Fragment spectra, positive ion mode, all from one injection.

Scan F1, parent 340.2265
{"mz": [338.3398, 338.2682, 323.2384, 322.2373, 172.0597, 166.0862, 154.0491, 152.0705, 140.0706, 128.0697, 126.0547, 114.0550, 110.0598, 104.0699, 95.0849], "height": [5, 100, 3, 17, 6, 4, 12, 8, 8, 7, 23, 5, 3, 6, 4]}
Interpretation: Ion formula C22H30NO2+; adduct and structure open. Another ion of the same compound would help confirm this. Some main peaks are unassigned, so the spectrum may be mixed. Elutes at 13.8 min.

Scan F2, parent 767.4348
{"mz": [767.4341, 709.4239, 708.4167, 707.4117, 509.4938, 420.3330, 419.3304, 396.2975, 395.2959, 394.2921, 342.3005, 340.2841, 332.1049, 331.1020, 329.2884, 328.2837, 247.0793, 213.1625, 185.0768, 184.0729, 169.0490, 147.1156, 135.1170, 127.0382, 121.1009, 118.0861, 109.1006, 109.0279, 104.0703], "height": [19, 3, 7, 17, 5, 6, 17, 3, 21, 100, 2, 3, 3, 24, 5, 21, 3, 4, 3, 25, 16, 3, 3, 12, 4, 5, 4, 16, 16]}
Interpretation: Losses from the precursor: C2H4O2 to 707.4117. By mass alone: 104.0703 C4H10NO2+. Formula: undetermined. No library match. Elutes at 14.2 min.

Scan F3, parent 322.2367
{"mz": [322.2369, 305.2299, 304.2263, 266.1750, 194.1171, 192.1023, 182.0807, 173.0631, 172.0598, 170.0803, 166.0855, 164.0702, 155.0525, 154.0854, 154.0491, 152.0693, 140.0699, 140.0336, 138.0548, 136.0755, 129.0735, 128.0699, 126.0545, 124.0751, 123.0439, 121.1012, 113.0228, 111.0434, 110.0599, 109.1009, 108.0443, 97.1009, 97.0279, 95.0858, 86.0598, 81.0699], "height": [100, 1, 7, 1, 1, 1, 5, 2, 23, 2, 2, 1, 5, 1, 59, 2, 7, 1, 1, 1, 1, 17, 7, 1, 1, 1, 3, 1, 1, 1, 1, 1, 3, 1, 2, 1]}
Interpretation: C19H32NO3+; most likely C19H31NO3 as [M+H]+. No structure assigned. Elutes at 14.2 min.
Annotated peaks: 97.0279 C5H5O2+; 113.0228 C5H5O3+; 126.0545 C6H8NO2+ (C13H24O lost); 128.0699 C6H10NO2+ (C13H22O lost); 140.0699 C7H10NO2+ (C12H22O lost); 154.0491 C7H8NO3+ (C12H24 lost); 166.0855 C9H12NO2+ (C10H20O lost); 182.0807 C9H12NO3+ (C10H20 lost); 304.2263 C19H30NO2+ (H2O lost); 322.2369 C19H32NO3+ (precursor)

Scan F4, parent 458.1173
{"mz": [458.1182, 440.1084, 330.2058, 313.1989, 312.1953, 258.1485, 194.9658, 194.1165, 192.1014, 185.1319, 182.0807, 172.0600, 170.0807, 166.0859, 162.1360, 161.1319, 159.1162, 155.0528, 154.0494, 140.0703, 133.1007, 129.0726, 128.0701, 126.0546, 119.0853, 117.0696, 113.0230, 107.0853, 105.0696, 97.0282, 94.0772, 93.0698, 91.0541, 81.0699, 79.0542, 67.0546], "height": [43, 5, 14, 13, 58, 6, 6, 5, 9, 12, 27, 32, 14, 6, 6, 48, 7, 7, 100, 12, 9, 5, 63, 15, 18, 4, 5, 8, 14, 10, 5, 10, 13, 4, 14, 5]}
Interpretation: By mass alone: 161.1319 C12H17+, 159.1162 C12H15+, 154.0494 C7H8NO3+, 140.0703 C7H10NO2+, 133.1007 C10H13+, 126.0546 C6H8NO2+, 119.0853 C9H11+, 107.0853 C8H11+, 105.0696 C8H9+, 97.0282 C5H5O2+, 93.0698 C7H9+, 91.0541 C7H7+, 79.0542 C6H7+. Formula: undetermined. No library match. Elutes at 13.9 min.

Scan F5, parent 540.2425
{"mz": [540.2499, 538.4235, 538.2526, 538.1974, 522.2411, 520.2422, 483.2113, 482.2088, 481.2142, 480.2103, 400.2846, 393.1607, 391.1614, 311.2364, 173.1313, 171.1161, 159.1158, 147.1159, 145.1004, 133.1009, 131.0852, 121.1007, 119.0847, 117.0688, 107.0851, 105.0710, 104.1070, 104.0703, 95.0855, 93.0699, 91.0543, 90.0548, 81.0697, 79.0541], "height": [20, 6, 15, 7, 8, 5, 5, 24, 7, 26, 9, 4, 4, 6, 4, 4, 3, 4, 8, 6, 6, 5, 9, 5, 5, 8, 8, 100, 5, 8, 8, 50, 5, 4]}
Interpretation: By mass alone: 145.1004 C11H13+, 133.1009 C10H13+, 131.0852 C10H11+, 119.0847 C9H11+, 104.1070 C5H14NO+, 104.0703 C4H10NO2+, 95.0855 C7H11+, 93.0699 C7H9+, 91.0543 C7H7+, 90.0548 C3H8NO2+, 81.0697 C6H9+. Formula: undetermined. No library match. Elutes at 14.0 min.

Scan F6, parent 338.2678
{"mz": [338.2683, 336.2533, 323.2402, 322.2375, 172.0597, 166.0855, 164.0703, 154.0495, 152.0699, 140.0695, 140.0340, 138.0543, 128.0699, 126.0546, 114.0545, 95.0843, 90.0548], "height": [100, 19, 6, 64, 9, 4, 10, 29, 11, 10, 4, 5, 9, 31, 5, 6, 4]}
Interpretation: [M+H]+ of C20H35NO3; a weak lead is CCCCCCCCCCCCCC(=O)c1c(O)c(C)n(C)c1O or something close to it. Elutes at 13.6 min.
Ranked candidates for C20H35NO3 [M+H]+: CCCCCCCCCCCCCC(=O)c1c(O)c(C)n(C)c1O, p=0.17; CC(C)CCCCCCCCCCC(O)=C1C(=O)C(C)N(C)C1=O (in silico), p=0.07; 3-(1-hydroxypentadecylidene)-1-methylpyrrolidine-2,4-dione, CCCCCCCCCCCCCCC(O)=C1C(=O)CN(C)C1=O, p=0.05; CCC(C)CCCCCCCCCCC(O)=C1C(=O)CN(C)C1=O, p=0.04; not listed, p=0.67
Annotated peaks: 90.0548 C3H8NO2+; 95.0843 C7H11+; 114.0545 C5H8NO2+; 126.0546 C6H8NO2+; 128.0699 C6H10NO2+; 138.0543 C7H8NO2+; 140.0340 C6H6NO3+ (C14H30 lost); 140.0695 C7H10NO2+ (C13H26O lost); 152.0699 C8H10NO2+ (C12H26O lost); 154.0495 C7H8NO3+ (C13H28 lost); 164.0703 C9H10NO2+ (C11H26O lost); 166.0855 C9H12NO2+ (C11H24O lost); 322.2375 C19H32NO3+ (CH4 lost); 338.2683 C20H36NO3+ (precursor)

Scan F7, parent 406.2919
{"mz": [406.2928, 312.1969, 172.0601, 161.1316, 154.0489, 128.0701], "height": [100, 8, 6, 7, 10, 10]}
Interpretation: C22H41NNaO4+; most likely C22H41NO4 as [M+Na]+. No structure assigned. Another ion of the same compound would help confirm this. Elutes at 14.0 min.
Annotated peaks: 128.0701 C6H10NO2+; 154.0489 C7H8NO3+; 161.1316 C12H17+; 172.0601 C7H10NO4+; 406.2928 C22H41NNaO4+ (precursor)

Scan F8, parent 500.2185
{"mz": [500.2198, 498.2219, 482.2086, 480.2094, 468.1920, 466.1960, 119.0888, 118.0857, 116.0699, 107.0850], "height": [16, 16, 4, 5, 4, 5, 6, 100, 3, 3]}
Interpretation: By mass alone: 118.0857 C5H12NO2+. Tentative formulas, best first: C26H31FN3O6+ (score 0.15, explains 77%); C27H32F2N3O2S+ (score 0.15, explains 79%). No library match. Elutes at 13.6 min.

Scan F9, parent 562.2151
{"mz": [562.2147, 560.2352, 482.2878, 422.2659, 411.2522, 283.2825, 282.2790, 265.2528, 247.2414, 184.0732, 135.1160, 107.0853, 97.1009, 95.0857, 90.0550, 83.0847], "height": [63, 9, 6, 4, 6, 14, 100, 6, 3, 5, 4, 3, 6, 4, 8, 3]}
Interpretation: By mass alone: 97.1009 C7H13+, 90.0550 C3H8NO2+. Formula: undetermined. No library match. Elutes at 14.0 min.

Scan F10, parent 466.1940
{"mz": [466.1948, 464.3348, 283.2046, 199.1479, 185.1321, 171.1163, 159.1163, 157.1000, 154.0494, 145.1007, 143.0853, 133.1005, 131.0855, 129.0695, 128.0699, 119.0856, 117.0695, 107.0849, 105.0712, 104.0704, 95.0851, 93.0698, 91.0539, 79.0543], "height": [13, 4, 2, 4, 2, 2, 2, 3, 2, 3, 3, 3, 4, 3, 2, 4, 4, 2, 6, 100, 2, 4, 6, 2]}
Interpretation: By mass alone: 104.0704 C4H10NO2+, 91.0539 C7H7+. Formula: undetermined. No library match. Elutes at 14.1 min.

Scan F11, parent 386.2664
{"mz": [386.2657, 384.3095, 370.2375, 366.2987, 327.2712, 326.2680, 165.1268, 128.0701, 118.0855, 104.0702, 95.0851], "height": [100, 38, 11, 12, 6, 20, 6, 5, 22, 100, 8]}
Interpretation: By mass alone: 118.0855 C5H12NO2+, 104.0702 C4H10NO2+, 95.0851 C7H11+. Formula: undetermined. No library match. Elutes at 13.8 min.

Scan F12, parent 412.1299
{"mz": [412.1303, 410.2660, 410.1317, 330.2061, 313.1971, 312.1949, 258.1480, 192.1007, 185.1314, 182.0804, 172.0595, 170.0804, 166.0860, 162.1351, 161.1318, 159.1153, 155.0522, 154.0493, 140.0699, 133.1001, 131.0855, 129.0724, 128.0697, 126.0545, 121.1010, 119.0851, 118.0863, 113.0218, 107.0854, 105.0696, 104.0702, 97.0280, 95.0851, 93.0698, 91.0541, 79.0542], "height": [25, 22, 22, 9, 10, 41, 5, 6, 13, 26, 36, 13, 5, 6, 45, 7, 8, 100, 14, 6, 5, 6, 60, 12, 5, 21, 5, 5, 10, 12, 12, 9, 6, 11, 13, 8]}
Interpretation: By mass alone: 161.1318 C12H17+, 133.1001 C10H13+, 119.0851 C9H11+, 107.0854 C8H11+, 105.0696 C8H9+, 104.0702 C4H10NO2+, 95.0851 C7H11+, 93.0698 C7H9+, 91.0541 C7H7+, 79.0542 C6H7+. Formula: undetermined. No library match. Elutes at 13.9 min.

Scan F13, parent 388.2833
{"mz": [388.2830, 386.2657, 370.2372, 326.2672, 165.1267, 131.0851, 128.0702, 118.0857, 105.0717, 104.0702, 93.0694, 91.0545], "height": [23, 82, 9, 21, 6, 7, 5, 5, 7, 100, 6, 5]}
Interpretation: Best ion formula, uncertain: C24H38NO3+. Elutes at 13.8 min.

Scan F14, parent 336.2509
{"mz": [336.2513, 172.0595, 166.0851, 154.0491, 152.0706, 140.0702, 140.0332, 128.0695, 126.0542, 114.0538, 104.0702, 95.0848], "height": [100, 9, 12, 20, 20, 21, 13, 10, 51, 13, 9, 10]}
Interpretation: C20H34NO3+; most likely C20H33NO3 as [M+H]+. No structure assigned. Elutes at 13.8 min.
Annotated peaks: 95.0848 C7H11+; 104.0702 C4H10NO2+; 114.0538 C5H8NO2+; 126.0542 C6H8NO2+; 128.0695 C6H10NO2+; 140.0332 C6H6NO3+ (C14H28 lost); 140.0702 C7H10NO2+ (C13H24O lost); 152.0706 C8H10NO2+ (C12H24O lost); 154.0491 C7H8NO3+ (C13H26 lost); 166.0851 C9H12NO2+ (C11H22O lost); 336.2513 C20H34NO3+ (precursor)

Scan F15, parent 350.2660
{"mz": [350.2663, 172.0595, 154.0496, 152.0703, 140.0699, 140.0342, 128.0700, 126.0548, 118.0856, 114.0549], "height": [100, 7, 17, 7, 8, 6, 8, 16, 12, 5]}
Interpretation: Best ion formula, uncertain: C21H36NO3+. Elutes at 13.9 min.
Annotated peaks: 114.0549 C5H8NO2+; 118.0856 C5H12NO2+; 126.0548 C6H8NO2+; 128.0700 C6H10NO2+; 140.0342 C6H6NO3+; 140.0699 C7H10NO2+; 152.0703 C8H10NO2+ (C13H26O lost); 154.0496 C7H8NO3+ (C14H28 lost); 350.2663 C21H36NO3+ (precursor)

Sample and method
Organism or sample type: Melophlus (sponge)
Run details: material: frozen sponge tissue; extract: dichloromethane-methanol (1:1); method: C18 reversed phase, positive ESI, Bruker ImpactII Qq-TOF; setting: Guam
Title: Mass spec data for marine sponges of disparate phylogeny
